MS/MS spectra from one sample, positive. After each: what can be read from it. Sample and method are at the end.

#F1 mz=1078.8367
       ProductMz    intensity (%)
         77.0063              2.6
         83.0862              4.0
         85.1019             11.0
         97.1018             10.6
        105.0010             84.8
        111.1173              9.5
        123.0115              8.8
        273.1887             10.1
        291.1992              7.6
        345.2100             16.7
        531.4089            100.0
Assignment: Fragments with one fitting formula: 111.1173 C8H15+, 97.1018 C7H13+. Formula: undetermined. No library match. RT = 2429 s

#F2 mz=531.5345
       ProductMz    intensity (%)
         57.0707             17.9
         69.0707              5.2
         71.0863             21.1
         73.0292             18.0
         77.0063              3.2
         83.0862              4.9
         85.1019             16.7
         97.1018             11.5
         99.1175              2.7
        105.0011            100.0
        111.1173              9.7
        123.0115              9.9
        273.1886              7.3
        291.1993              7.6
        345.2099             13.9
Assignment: Fragments with one fitting formula: 111.1173 C8H15+, 97.1018 C7H13+. Formula: undetermined. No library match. RT = 2432 s

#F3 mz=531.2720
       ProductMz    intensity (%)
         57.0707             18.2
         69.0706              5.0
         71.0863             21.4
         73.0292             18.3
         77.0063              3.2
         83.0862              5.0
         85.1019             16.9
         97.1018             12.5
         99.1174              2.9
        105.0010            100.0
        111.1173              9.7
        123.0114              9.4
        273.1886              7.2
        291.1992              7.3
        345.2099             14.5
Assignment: Fragments with one fitting formula: 111.1173 C8H15+, 97.1018 C7H13+. Formula: undetermined. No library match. RT = 2434 s

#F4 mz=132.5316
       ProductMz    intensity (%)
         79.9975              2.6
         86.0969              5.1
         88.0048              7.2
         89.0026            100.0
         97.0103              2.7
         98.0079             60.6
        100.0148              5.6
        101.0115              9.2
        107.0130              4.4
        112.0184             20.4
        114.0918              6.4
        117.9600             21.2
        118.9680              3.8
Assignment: Formula: undetermined. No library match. RT = 2444 s

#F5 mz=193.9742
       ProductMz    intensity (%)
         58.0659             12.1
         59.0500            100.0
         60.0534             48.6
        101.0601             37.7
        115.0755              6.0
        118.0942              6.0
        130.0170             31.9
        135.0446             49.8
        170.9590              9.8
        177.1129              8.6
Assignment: Formula: undetermined. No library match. RT = 2455 s

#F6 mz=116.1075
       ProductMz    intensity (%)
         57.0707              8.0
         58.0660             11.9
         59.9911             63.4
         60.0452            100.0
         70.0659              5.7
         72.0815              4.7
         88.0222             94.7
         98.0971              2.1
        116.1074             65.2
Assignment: The ion is C6H14NO+. RT = 2476 s

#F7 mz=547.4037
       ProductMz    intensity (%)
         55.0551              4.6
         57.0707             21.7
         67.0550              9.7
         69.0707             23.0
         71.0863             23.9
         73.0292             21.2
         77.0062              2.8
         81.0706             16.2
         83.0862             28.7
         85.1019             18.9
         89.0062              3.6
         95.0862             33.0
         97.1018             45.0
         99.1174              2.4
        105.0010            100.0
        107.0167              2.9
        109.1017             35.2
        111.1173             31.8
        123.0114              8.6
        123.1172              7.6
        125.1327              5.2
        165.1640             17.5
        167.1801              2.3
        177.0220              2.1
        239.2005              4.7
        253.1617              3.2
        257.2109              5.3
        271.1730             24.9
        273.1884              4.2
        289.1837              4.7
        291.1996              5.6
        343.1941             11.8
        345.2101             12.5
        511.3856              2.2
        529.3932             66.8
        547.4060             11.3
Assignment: Ion C30H59O6S+, likely [M+H]+ of C30H58O6S; structure open. Estimated probability 0.78. RT = 2489 s.
Possible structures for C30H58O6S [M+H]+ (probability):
CCCCCCCCCCC(O)COC(=O)CCSCCC(=O)OCC(O)CCCCCCCCCC (in silico), p=8%
O=C(CCSCCC(=O)OCCCCCCCCCCCCO)OCCCCCCCCCCCCO (in silico), p=3%
other, p=89%
Peak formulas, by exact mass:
55.0551 = C4H7+
57.0707 = C4H9+
67.0550 = C5H7+
69.0707 = C5H9+
71.0863 = C5H11+
73.0292 = C3H5O2+
81.0706 = C6H9+
83.0862 = C6H11+
85.1019 = C6H13+
95.0862 = C7H11+
97.1018 = C7H13+
105.0010 = C3H5O2S+
109.1017 = C8H13+
111.1173 = C8H15+
123.0114 = C3H7O3S+
123.1172 = C9H15+
125.1327 = C9H17+
165.1640 = C12H21+
239.2005 = C15H27O2+
257.2109 = C15H29O3+
271.1730 = C15H27O2S+
273.1884 = C15H29O2S+
289.1837 = C15H29O3S+
291.1996 = C15H31O3S+
345.2101 = C18H33O4S+
529.3932 = C30H57O5S+ (H2O lost)
547.4060 = precursor

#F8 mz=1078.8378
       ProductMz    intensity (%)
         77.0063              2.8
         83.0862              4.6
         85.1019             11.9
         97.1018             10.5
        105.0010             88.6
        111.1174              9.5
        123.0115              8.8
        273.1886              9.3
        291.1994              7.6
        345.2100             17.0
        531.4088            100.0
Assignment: Fragments with one fitting formula: 111.1174 C8H15+, 97.1018 C7H13+. Formula: undetermined. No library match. RT = 2493 s

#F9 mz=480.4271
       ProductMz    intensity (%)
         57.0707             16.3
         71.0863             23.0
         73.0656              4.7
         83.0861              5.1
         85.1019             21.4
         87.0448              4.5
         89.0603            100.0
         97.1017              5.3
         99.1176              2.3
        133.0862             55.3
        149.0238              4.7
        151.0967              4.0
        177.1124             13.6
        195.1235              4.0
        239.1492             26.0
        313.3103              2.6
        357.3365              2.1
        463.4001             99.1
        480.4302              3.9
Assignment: Tentatively 2-[2-[2-[2-(2-hexadecoxyethoxy)ethoxy]ethoxy]ethoxy]ethanol, CCCCCCCCCCCCCCCCOCCOCCOCCOCCOCCO or a related isomer (C26H54O6, [M+NH4]+). Estimated probability 0.67. RT = 2499 s.
Possible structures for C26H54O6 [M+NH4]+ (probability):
2-[2-[2-[2-(2-hexadecoxyethoxy)ethoxy]ethoxy]ethoxy]ethanol, CCCCCCCCCCCCCCCCOCCOCCOCCOCCOCCO, p=67%
other, p=33%
Peak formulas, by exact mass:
57.0707 = C4H9+
71.0863 = C5H11+
73.0656 = C4H9O+
83.0861 = C6H11+
85.1019 = C6H13+
87.0448 = C4H7O2+
97.1017 = C7H13+
151.0967 = C6H15O4+
195.1235 = C8H19O5+
239.1492 = C10H23O6+
463.4001 = C26H55O6+ (NH3 lost)
480.4302 = precursor

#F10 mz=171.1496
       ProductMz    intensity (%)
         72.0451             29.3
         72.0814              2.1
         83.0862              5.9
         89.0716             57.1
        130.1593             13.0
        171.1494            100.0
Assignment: Tentatively 3-Cyclohexyl-1,1-dimethylurea, CN(C)C(=O)NC1CCCCC1 (C9H18N2O, [M+H]+). Estimated probability 0.53. RT = 2516 s.
Possible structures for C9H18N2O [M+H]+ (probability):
3-Cyclohexyl-1,1-dimethylurea, CN(C)C(=O)NC1CCCCC1, p=53%
other, p=47%
Peak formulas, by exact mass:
72.0451 = C3H6NO+ (C6H13N lost)
83.0862 = C6H11+ (C3H8N2O lost)
89.0716 = C3H9N2O+ (C6H10 lost)
171.1494 = precursor

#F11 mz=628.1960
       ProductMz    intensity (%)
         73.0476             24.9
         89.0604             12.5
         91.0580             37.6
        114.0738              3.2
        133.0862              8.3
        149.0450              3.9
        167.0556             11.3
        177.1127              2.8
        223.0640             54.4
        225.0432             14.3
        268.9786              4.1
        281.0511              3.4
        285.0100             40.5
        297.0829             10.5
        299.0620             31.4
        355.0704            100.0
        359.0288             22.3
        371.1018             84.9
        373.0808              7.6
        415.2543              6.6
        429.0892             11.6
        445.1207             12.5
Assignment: Likely siloxane background ion. Estimated probability 0.95. RT = 2517 s

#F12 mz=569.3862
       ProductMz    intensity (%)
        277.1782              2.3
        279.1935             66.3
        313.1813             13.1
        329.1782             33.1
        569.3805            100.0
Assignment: Tentative formulas, best first: C30H58NaO6S+, score 0.23. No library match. RT = 2526 s

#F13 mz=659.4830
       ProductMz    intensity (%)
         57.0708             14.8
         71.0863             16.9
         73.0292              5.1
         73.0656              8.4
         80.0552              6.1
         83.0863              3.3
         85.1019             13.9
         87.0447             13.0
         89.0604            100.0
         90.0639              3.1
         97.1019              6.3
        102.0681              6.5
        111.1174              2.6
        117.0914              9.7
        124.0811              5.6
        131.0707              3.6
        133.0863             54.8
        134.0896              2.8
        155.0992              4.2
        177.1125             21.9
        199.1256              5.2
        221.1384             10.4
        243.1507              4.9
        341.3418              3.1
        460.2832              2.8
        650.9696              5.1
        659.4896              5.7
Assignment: Fragments with one fitting formula: 133.0863 C6H13O3+, 117.0914 C6H13O2+, 97.1019 C7H13+, 89.0604 C4H9O2+. Formula: undetermined. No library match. RT = 2533 s

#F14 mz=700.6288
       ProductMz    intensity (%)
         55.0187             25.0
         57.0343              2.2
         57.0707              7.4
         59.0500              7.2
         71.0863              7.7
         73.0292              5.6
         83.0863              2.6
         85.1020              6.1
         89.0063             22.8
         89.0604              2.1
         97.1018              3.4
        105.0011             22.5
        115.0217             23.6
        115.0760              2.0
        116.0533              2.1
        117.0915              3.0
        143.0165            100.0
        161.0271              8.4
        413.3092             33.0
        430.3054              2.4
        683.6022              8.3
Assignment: Best ion formula, uncertain: C42H86NO4S+. Estimated probability 0.58. RT = 2535 s.
Possible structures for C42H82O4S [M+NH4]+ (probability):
octadecyl 3-(3-octadecoxy-3-oxopropyl)sulfanylpropanoate, CCCCCCCCCCCCCCCCCCOC(=O)CCSCCC(=O)OCCCCCCCCCCCCCCCCCC, p=30%
CC(C)CCCCCCCCCCCCCCCOC(=O)CCSCCC(=O)OCCCCCCCCCCCCCCCC(C)C, p=6%
other, p=64%
Peak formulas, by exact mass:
55.0187 = C3H3O+
57.0707 = C4H9+
59.0500 = C3H7O+
71.0863 = C5H11+
73.0292 = C3H5O2+
85.1020 = C6H13+
89.0063 = C3H5OS+
105.0011 = C3H5O2S+
115.0217 = C5H7OS+
143.0165 = C6H7O2S+
161.0271 = C6H9O3S+
683.6022 = C42H83O4S+ (NH3 lost)

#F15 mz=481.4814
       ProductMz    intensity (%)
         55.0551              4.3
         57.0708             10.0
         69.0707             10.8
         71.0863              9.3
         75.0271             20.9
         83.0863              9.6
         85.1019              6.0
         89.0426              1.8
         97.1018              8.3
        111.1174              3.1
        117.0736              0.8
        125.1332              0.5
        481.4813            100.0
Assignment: Fragments with one fitting formula: 111.1174 C8H15+, 97.1018 C7H13+. Formula: undetermined. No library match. RT = 2543 s

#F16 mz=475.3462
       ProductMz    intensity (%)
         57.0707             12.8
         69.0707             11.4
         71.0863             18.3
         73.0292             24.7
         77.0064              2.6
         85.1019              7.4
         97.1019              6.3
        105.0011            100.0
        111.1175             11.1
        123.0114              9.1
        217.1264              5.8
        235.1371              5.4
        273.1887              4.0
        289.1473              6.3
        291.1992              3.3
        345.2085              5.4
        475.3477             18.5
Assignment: Fragments with one fitting formula: 111.1175 C8H15+, 97.1019 C7H13+. Tentative formulas, best first: C26H51O5S+, score 0.21. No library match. RT = 2547 s

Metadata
Organism: Piper betle
MS platform: Q Exactive
This injection: material: leaf
Dataset: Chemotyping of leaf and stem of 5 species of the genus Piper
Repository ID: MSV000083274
